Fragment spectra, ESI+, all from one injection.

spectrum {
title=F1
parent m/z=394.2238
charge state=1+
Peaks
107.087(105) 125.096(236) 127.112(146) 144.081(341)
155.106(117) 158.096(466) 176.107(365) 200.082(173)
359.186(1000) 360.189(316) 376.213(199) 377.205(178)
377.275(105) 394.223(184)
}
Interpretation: Neutral losses: H2O to 376.213, H2O + NH3 to 359.186. Low-mass fragments fit 158.096 C11H12N+, 144.081 C10H10N+, 127.112 C8H15O+, 125.096 C8H13O+. Elutes at 248 s.

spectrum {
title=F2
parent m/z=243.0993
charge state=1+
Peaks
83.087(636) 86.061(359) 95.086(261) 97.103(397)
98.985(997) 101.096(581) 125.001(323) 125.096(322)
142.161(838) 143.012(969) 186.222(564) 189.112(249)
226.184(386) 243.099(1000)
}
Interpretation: Best ion formula, uncertain: C8H20O6P+. This spectrum alone may not be enough to confirm it. Elutes at 249 s.

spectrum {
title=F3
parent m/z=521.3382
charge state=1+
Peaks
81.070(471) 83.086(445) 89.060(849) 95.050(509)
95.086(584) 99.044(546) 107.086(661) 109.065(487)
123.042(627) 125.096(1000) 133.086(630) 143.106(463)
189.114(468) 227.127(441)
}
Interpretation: Low-mass fragments fit 125.096 C8H13O+, 109.065 C7H9O+, 107.086 C8H11+, 99.044 C5H7O2+, 95.086 C7H11+, 95.050 C6H7O+, 89.060 C4H9O2+, 83.086 C6H11+, 81.070 C6H9+. Elutes at 250 s.

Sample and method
Organism: Homo sapiens
Instrument: Q Exactive
Preparation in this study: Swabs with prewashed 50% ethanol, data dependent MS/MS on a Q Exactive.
Material: skin or object surface swab
Extract: 50% ethanol swab
Study: MS Group 4 Person 4.1 through 4.4
